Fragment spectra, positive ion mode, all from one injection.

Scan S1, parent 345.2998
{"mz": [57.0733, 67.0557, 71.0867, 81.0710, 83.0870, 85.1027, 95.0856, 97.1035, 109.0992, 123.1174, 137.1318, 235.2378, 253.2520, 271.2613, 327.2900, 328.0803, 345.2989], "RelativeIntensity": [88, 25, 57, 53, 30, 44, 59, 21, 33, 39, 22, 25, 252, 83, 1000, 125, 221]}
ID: Tentative composition C20H41O4+. This scan alone may not settle the call. (p = 0.58). RT 3.2 min.
Peak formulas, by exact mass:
- 81.0710 C6H9+
- 95.0856 C7H11+
- 253.2520 C17H33O+ (C3H8O3 lost)
- 327.2900 C20H39O3+ (H2O lost)
- 345.2989 precursor

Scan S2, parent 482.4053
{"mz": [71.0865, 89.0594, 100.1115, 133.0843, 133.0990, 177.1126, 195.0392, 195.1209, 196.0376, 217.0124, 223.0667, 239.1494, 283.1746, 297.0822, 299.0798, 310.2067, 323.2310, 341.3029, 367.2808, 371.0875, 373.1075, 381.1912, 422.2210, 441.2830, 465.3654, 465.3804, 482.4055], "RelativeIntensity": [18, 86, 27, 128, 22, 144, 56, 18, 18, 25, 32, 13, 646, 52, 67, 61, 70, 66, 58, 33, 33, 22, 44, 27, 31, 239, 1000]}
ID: C25H56NO7+; most likely C25H52O7 as [M+NH4]+. No structure assigned. This scan alone may not settle the call. (p = 0.87). RT 3.2 min.
Peak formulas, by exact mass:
- 283.1746 C12H27O7+ (C13H29N lost)
- 465.3804 C25H53O7+ (NH3 lost)
- 482.4055 precursor
Chance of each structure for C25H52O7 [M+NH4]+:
- CCCCCCCCCCCCCOCCOCCOCCOCCOCCOCCO (0.21)
- CCCCCCCCCCCC(C)OCCOCCOCCOCCOCCOCCO (in silico) (0.07)
- something else (0.72)

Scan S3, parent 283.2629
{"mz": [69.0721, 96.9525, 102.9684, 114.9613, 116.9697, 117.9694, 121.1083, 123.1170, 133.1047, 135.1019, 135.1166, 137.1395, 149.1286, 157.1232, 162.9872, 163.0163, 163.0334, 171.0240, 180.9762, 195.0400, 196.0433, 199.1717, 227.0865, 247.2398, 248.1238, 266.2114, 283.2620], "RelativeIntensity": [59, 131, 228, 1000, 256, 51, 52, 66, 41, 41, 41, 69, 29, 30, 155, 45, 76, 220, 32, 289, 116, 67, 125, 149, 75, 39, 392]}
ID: Tentative composition C18H35O2+. This spectrum alone may not be enough to confirm it. Some main peaks are unassigned, so the spectrum may be mixed. RT 3.2 min.

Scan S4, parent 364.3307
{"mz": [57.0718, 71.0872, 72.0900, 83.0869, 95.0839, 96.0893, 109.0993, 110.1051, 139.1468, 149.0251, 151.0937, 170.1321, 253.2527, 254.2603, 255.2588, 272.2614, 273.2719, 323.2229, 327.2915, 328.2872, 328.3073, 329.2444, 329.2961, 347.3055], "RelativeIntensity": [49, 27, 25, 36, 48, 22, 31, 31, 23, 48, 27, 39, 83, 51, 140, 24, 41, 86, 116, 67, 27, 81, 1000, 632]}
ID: Neutral losses: NH3 to 347.3055, H2O + NH3 to 329.2961. Candidate ion formulas, none certain: C22H42N3O+ (43% of fragment height). If right, neutral C22H41N3O, [M+H]+. If C22H42N3O+: main product ions: 347.3055 C22H39N2O+, 329.2961 C22H37N2+, 254.2603 C15H32N3+, 253.2527 C17H33O+. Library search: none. RT 3.3 min.

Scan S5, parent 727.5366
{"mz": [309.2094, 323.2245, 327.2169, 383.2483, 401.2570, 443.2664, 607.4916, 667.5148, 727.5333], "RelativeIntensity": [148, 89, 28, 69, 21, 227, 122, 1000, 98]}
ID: Candidate ion formulas, none certain: C40H76N2O7P+ (93% of fragment height). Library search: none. RT 3.3 min.

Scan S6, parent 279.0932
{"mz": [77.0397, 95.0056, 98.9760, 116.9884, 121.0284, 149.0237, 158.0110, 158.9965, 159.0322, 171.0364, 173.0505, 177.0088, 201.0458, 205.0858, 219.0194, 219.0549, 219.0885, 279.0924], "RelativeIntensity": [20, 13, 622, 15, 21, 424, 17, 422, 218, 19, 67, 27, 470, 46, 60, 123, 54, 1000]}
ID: The ion is C18H16OP+. Some main peaks are unassigned, so the spectrum may be mixed. RT 3.3 min.

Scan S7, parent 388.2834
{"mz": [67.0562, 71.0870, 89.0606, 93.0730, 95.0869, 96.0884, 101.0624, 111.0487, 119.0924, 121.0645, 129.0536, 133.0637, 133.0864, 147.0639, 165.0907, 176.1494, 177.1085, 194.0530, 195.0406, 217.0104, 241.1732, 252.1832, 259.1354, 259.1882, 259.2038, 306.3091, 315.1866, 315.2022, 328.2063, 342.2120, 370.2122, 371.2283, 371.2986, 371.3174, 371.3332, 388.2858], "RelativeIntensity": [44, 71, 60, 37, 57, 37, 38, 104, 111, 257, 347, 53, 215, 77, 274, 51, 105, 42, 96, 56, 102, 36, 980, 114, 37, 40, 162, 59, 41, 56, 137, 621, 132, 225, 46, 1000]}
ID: Tentative composition C24H38NO3+. RT 3.3 min.

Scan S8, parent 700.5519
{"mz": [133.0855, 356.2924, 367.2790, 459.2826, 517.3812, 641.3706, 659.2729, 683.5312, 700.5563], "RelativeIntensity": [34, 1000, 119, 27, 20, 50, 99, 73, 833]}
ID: Tentatively CCCCCCCCCCCCCCCCOCCOCCOCCOCCOCCOCCOCCOCCOCCOCCO or a related isomer (C36H74O11, [M+NH4]+). Likely class: Organooxygen compounds. (p = 0.67). RT 3.3 min.
Peak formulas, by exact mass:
- 683.5312 C36H75O11+ (NH3 lost)
- 700.5563 precursor
Chance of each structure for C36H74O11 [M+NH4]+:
- CCCCCCCCCCCCCCCCOCCOCCOCCOCCOCCOCCOCCOCCOCCOCCO (0.67)
- something else (0.33)

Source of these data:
Species: Mus musculus
Study design: Male mice of three strains (BKS, BL6, BTBR) with wild-type or db/+ or ob/+ genotypes were fed a control diet or a 54% lard high-fat diet for about 32 weeks. Lipidomics of sciatic nerve was used to find lipid changes linked to diet-induced peripheral neuropathy.
Sample: time: 36 weeks of age; material: sciatic nerve; genotype: db/+ heterozygote; treatment: high-fat diet (54% kcal lard); method: QTOF positive mode; strain: BL6 (C57BL/6J)
Study: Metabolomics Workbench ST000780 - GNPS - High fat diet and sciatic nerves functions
